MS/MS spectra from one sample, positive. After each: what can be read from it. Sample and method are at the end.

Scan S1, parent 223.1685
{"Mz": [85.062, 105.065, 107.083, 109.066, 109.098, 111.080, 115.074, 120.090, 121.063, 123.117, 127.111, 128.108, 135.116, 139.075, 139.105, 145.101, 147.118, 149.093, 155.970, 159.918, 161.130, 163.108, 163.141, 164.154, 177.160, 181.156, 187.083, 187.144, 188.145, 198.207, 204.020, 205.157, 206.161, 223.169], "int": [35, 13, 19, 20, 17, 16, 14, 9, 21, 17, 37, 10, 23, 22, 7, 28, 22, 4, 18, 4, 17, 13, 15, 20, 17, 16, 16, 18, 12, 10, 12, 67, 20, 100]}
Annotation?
Tentative composition C14H23O2+. Observed at 308 s.

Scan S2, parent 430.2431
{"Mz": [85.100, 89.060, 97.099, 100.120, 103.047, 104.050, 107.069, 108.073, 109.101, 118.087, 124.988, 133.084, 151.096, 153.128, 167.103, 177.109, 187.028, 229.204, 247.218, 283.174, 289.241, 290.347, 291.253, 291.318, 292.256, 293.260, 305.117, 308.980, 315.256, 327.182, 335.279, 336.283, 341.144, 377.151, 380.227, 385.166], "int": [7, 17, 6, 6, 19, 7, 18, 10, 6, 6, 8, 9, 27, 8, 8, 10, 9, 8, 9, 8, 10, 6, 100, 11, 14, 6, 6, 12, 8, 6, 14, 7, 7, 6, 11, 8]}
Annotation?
Small ions: 118.087 C5H12NO2+, 89.060 C4H9O2+, 85.100 C6H13+. Observed at 311 s.

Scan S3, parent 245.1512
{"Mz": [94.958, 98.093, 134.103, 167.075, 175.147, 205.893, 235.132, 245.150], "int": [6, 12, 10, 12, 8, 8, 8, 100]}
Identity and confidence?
Tentative composition C14H22NaO2+. This ion alone may not settle the call. Observed at 308 s.

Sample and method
Species named by the depositors: Homo sapiens
Instrument: maXis
Material: personal beauty product
Method: UPLC-Q-TOF maXis positive mode
Study: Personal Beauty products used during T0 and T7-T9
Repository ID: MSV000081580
